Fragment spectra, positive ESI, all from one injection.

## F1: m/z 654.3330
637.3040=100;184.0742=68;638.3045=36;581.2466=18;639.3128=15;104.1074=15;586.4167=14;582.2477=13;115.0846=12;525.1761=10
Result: Best ion formula, uncertain: C33H54NO8P2+. This scan alone may not settle the call. Confidence 0.74. RT 7.1 min.
Peak assignments: 637.3040 = C33H51O8P2+ (NH3 lost); 582.2477 = C29H44O8P2+•; 525.1761 = C25H35O8P2+ (C8H19N lost)

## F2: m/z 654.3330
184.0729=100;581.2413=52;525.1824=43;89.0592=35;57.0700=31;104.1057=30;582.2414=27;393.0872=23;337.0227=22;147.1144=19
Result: Best ion formula, uncertain: C33H54NO8P2+. This scan alone may not settle the call. Confidence 0.74. RT 7.1 min.
Peak assignments: 581.2413 = C29H43O8P2+ (C4H11N lost); 337.0227 = C11H15O8P2+; 57.0700 = C4H9+

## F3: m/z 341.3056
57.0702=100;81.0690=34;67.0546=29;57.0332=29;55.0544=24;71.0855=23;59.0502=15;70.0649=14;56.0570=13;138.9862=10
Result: Low-mass fragments fit 81.0690 C6H9+, 71.0855 C5H11+, 70.0649 C4H8N+, 67.0546 C5H7+, 57.0702 C4H9+, 57.0332 C3H5O+, 55.0544 C4H7+. RT 7.5 min.

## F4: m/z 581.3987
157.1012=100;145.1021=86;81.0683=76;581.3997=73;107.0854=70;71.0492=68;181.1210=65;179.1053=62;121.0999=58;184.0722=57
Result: Low-mass fragments fit 157.1012 C12H13+, 121.0999 C9H13+, 107.0854 C8H11+, 71.0492 C4H7O+. RT 7.6 min.

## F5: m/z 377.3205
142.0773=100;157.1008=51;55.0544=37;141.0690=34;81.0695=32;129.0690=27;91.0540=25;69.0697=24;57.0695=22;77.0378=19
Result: Best ion formula, uncertain: C28H41+. Confidence 0.75. RT 7.6 min.
Peak assignments: 157.1008 = C12H13+; 142.0773 = C11H10+•; 141.0690 = C11H9+; 129.0690 = C10H9+; 91.0540 = C7H7+; 81.0695 = C6H9+; 77.0378 = C6H5+; 69.0697 = C5H9+; 57.0695 = C4H9+; 55.0544 = C4H7+

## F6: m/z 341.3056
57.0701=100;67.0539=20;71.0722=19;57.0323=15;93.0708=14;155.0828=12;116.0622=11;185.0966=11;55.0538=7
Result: The ion is C21H41O3+. Confidence 0.97. RT 7.8 min.
Peak assignments: 67.0539 = C5H7+; 57.0701 = C4H9+; 55.0538 = C4H7+

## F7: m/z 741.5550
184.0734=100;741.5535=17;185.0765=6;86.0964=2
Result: Best ion formula, uncertain: C40H80NNaO7P+. Class: Glycerophospholipids. The selected precursor is its M+1 isotope peak. Confidence 0.84. RT 8.4 min.

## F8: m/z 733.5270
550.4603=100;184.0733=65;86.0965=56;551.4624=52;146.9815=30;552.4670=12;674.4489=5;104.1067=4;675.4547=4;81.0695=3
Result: Tentatively the lipid SM 35:4;O2 (C40H75N2O6P, [M+Na]+). Confidence 0.83. RT 8.5 min.
Peak assignments: 674.4489 = C37H66NNaO6P+ (C3H9N lost); 146.9815 = C2H5NaO4P+; 104.1067 = C5H14NO+; 86.0965 = C5H12N+

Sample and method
Organism or sample type: Tunicata
Mass spectrometer: 6545 Q-TOF LC/MS
Preparation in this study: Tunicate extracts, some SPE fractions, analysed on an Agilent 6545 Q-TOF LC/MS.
Method: Agilent 6545 Q-TOF LC/MS
Material: tunicate
Dataset: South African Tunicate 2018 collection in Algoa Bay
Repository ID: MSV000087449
